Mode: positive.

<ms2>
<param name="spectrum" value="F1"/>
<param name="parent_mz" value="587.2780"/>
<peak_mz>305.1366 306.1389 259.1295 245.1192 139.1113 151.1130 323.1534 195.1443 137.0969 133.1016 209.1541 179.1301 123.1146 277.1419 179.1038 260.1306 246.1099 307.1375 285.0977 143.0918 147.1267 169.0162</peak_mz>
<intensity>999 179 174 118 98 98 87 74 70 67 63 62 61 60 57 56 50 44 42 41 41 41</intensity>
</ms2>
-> The ion is C30H44NaO10+. A better scan would help confirm this. Estimated probability 0.92. Observed at 5.3 min.
Annotated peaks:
  133.1016 C10H13+
  137.0969 C9H13O+
  151.1130 C10H15O+
  179.1038 C9H16NaO2+
  179.1301 C8H19O4+
  245.1192 C15H17O3+
  259.1295 C14H20NaO3+
  323.1534 C17H23O6+

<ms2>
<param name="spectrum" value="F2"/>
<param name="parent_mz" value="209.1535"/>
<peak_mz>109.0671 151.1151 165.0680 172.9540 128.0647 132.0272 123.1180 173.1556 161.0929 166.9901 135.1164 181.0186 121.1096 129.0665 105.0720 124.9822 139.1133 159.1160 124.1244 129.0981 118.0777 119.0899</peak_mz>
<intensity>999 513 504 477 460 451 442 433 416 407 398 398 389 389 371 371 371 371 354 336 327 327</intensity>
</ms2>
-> Best ion formula, uncertain: C13H21O2+. Much of the strong signal is not assigned to this ion. Observed at 5.3 min.

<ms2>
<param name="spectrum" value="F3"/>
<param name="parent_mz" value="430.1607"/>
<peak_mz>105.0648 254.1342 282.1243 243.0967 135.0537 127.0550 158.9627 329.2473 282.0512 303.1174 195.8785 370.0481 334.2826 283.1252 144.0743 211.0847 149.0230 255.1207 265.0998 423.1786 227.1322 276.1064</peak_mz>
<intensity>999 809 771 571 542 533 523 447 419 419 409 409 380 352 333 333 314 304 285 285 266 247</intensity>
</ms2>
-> The ion is C24H25NNaO5+. Another ion of the same compound would help confirm this. Observed at 5.4 min.

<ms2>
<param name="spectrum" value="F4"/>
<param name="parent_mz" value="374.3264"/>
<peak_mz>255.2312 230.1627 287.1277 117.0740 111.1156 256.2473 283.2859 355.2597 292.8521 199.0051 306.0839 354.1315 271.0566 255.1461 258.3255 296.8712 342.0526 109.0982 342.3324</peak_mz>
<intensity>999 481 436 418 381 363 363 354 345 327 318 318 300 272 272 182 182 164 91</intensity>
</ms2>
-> Best ion formula, uncertain: C21H44NO4+. Much of the strong signal is not assigned to this ion. Observed at 5.4 min.

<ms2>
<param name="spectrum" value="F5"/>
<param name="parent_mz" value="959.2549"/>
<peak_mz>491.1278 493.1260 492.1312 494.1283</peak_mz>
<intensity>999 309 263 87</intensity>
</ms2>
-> Likely CC(C(=O)NCc1c(F)cccc1Cl)N1C(=O)N2CCc3c([nH]c4ccccc34)C2(C)C1=O or a close isomer (C24H22ClFN4O3, [2M+Na]+). Another ion of the same compound would help confirm this. Estimated probability 0.71. Observed at 5.5 min.

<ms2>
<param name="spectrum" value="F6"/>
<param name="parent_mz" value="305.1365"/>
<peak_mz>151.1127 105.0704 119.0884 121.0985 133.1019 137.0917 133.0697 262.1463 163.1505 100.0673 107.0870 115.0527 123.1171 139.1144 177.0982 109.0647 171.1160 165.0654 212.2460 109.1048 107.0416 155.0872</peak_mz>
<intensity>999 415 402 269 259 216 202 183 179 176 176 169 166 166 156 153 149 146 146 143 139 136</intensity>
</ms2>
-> Best ion formula, uncertain: C15H22NaO5+. Another ion of the same compound would help confirm this. Estimated probability 0.85. Observed at 5.3 min.
Annotated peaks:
  105.0704 C8H9+
  107.0870 C8H11+ (C7H11NaO5 lost)
  109.0647 C7H9O+ (C8H13NaO4 lost)
  123.1171 C9H15+ (C6H7NaO5 lost)
  133.1019 C10H13+ (C5H9NaO5 lost)
  151.1127 C10H15O+ (C5H7NaO4 lost)
  155.0872 C12H11+ (C3H11NaO5 lost)
  163.1505 C12H19+ (C3H3NaO5 lost)

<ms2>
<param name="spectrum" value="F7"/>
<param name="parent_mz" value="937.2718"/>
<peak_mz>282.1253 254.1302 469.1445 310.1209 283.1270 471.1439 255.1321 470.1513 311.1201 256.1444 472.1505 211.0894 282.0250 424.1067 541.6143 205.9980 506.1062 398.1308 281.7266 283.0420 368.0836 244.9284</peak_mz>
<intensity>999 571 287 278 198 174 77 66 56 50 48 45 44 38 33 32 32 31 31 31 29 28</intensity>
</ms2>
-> Tentatively CC(C(=O)NCc1c(F)cccc1Cl)N1C(=O)N2CCc3c([nH]c4ccccc34)C2(C)C1=O or a related isomer (C24H22ClFN4O3, [2M+H]+). Another ion of the same compound would help confirm this. Estimated probability 0.56. Observed at 5.4 min.

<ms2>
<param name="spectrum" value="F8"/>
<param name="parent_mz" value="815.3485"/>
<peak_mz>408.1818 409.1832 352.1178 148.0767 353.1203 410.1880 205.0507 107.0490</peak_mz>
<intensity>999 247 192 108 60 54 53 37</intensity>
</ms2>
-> Tentatively Cc1cc(=O)oc2c3c(cc(OCC(=O)NCc4ccccc4)c12)OC(C)(C)CC3 or a related isomer (C24H25NO5, [2M+H]+). Another ion of the same compound would help confirm this. Estimated probability 0.62. Observed at 5.4 min.
Annotated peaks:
  148.0767 C9H10NO+
  205.0507 C11H9O4+
  352.1178 C20H18NO5+
  408.1818 C24H26NO5+

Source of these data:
Instrument: maXis
Sample metadata: run type: standard; material: natural product library compound MLS001142796; method: Bruker maXis qTOF, positive ESI, C18 reversed phase LC-MS/MS
Data set: NIH Natural Products Library
